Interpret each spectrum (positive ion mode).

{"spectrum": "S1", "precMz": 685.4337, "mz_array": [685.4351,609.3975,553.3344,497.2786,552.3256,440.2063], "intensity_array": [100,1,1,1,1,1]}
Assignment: Ion formula probably C42H63NaO4P+. This ion alone may not settle the call. RT = 588 s

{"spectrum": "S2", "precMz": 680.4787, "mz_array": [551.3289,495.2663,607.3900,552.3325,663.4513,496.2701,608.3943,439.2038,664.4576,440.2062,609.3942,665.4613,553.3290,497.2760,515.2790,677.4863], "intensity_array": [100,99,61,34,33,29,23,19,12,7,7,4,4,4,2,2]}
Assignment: Likely Tris(2,4-di-tert-butylphenyl)phosphate, CC(C)(C)c1ccc(OP(=O)(Oc2ccc(C(C)(C)C)cc2C(C)(C)C)Oc2ccc(C(C)(C)C)cc2C(C)(C)C)c(C(C)(C)C)c1 (C42H63O4P, [M+NH4]+). Class: Organic phosphoric acids and derivatives. RT = 590 s.
Ranked candidates for C42H63O4P [M+NH4]+: Tris(2,4-di-tert-butylphenyl)phosphate, CC(C)(C)c1ccc(OP(=O)(Oc2ccc(C(C)(C)C)cc2C(C)(C)C)Oc2ccc(C(C)(C)C)cc2C(C)(C)C)c(C(C)(C)C)c1, p=0.80; other, p=0.20
Assigned peaks: 439.2038: C26H32O4P+; 495.2663: C30H40O4P+; 551.3289: C34H48O4P+; 607.3900: C38H56O4P+ loss of C4H11N; 663.4513: C42H64O4P+ loss of NH3

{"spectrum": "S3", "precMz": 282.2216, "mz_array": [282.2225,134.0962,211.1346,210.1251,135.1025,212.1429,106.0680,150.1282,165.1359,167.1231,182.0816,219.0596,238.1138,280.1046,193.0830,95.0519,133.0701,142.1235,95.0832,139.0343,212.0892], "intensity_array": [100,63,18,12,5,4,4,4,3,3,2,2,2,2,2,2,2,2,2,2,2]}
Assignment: C20H28N+; most likely C20H27N as [M+H]+. No structure assigned. A better scan would help confirm this. RT = 591 s.
Ranked candidates for C20H27N [M+H]+: N-phenyl-4-(2,4,4-trimethylpentan-2-yl)aniline, CC(C)(C)CC(C)(C)c1ccc(Nc2ccccc2)cc1, p=0.17; DBDPA, CC(C)(C)c1ccc(Nc2ccc(C(C)(C)C)cc2)cc1, p=0.13; N-butan-2-yl-2,4,6-trimethyl-N-(4-methylphenyl)aniline, CCC(C)N(c1ccc(C)cc1)c1c(C)cc(C)cc1C, p=0.04; other, p=0.66
Assigned peaks: 134.0962: C9H12N+; 150.1282: C10H16N+; 211.1346: C15H17N+•; 212.1429: C15H18N+ loss of C5H10; 282.2225: C20H28N+ precursor

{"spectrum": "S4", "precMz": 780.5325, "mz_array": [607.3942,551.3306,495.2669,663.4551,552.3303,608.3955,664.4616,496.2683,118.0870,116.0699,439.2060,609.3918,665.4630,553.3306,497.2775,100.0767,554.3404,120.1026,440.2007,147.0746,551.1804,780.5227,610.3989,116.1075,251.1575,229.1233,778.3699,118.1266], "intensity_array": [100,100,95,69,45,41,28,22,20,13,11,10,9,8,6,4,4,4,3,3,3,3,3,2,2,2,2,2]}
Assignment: Small ions: 118.0870 C5H12NO2+, 116.0699 C5H10NO2+. RT = 592 s

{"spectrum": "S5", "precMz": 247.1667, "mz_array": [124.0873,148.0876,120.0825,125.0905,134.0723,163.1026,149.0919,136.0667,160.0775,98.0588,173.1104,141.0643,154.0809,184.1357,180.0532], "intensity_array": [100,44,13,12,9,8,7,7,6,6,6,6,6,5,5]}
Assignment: Ion formula probably C12H19N6+. This ion alone may not settle the call. RT = 592 s.
Assigned peaks: 124.0873: C6H10N3+; 148.0876: C8H10N3+ loss of C4H9N3

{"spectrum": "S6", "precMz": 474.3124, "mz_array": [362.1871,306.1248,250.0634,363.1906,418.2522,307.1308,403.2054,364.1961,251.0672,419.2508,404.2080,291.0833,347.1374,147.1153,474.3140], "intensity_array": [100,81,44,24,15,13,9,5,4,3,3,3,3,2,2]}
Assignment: C28H45NO3P+; most likely C28H44NO3P as [M+H]+. No structure assigned. A better scan would help confirm this. RT = 597 s.
Ranked candidates for C28H44NO3P [M+H]+: CC(C)(C)c1ccc(OP(N)(=O)Oc2ccc(C(C)(C)C)cc2C(C)(C)C)c(C(C)(C)C)c1 (in silico), p=0.11; other, p=0.89
Assigned peaks: 250.0634: C12H13NO3P+; 306.1248: C16H21NO3P+; 362.1871: C20H29NO3P+; 418.2522: C24H37NO3P+ loss of C4H8; 474.3140: C28H45NO3P+ precursor

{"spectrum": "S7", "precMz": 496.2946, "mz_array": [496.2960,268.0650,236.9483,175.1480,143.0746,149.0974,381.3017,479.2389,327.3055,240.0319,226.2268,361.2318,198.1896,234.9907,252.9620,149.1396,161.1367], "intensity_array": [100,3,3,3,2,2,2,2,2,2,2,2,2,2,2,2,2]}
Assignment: Ion formula probably C28H44NNaO3P+. This ion alone may not settle the call. RT = 597 s

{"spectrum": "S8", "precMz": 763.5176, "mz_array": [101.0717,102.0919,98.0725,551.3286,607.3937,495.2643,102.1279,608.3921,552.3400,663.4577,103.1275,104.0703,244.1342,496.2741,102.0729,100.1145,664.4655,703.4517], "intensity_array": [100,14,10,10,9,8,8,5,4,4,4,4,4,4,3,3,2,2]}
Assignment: Small ions: 102.1279 C6H16N+, 102.0919 C5H12NO+, 101.0717 C4H9N2O+. RT = 598 s

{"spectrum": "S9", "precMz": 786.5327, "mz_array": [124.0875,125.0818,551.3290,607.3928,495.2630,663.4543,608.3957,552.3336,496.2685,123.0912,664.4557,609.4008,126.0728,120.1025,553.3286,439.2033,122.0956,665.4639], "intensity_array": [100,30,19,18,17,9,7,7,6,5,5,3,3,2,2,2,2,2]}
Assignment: Small ions: 125.0818 C5H9N4+, 123.0912 C7H11N2+. RT = 599 s

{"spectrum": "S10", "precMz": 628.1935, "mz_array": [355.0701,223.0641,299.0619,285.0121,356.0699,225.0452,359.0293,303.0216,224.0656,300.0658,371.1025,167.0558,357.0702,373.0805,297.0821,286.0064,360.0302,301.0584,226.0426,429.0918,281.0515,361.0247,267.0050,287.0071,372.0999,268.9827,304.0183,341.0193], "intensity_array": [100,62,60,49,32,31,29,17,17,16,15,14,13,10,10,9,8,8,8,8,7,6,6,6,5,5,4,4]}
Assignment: Likely siloxane background ion. RT = 606 s

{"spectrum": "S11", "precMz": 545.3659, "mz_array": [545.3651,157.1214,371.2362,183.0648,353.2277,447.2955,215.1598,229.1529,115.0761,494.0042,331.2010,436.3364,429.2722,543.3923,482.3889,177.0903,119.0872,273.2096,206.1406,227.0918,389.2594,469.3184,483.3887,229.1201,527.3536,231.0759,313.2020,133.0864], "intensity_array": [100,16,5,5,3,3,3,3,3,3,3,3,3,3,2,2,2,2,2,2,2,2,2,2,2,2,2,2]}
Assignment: Ion formula probably C27H54NaO9+. This ion alone may not settle the call. RT = 611 s

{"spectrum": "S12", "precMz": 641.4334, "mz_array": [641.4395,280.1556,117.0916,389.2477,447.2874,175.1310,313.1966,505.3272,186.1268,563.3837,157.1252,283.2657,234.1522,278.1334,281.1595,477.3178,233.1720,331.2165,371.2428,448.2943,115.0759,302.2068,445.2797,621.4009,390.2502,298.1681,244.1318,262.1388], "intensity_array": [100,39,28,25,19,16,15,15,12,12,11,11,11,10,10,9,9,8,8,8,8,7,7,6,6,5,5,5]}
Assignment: Small ions: 117.0916 C6H13O2+, 115.0759 C6H11O2+. RT = 612 s

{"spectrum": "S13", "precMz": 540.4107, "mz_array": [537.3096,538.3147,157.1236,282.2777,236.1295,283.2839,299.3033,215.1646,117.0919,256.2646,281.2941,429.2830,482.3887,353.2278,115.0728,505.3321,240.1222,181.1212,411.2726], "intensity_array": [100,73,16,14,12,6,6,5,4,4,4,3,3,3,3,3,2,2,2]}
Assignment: Ion formula probably C27H58NO9+. Much of the strong signal is not assigned to this ion. RT = 615 s

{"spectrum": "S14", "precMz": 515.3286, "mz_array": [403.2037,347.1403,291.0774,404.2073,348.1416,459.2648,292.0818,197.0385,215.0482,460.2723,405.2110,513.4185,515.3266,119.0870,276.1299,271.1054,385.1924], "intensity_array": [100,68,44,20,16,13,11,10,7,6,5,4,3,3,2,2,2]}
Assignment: C31H48O4P+; most likely C31H47O4P as [M+H]+. No structure assigned. RT = 616 s.
Ranked candidates for C31H47O4P [M+H]+: CC(=O)CP(=O)(Oc1ccc(C(C)(C)C)cc1C(C)(C)C)Oc1ccc(C(C)(C)C)cc1C(C)(C)C (in silico), p=0.06; CC(C)(C)c1cc2c(c(C(C)(C)C)c1)OP(=O)(O)Oc1c(cc(C(C)(C)C)cc1C(C)(C)C)CCC2, p=0.06; other, p=0.88
Assigned peaks: 291.0774: C15H16O4P+; 347.1403: C19H24O4P+; 403.2037: C23H32O4P+; 459.2648: C27H40O4P+ loss of C4H8; 515.3266: C31H48O4P+ precursor

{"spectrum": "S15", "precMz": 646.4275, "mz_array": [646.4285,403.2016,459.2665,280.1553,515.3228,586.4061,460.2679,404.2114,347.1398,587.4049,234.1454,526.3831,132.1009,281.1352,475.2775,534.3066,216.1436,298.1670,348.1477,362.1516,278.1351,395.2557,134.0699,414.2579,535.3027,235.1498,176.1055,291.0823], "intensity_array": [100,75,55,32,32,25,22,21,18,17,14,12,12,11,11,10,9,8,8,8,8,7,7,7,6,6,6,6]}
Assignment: Ion formula probably C35H61NNaO8+. A better scan would help confirm this. RT = 616 s

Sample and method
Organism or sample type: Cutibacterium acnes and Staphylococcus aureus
Mass spectrometer: maXis
This injection: material: culture XAD16 extract; treatment: coculture; strain: KPA171202 and JE2; extract: methanol-water (4:1); setting: anaerobic; method: C18 reversed phase, maXis Q-TOF, ESI positive; medium: BHI with XAD16
Data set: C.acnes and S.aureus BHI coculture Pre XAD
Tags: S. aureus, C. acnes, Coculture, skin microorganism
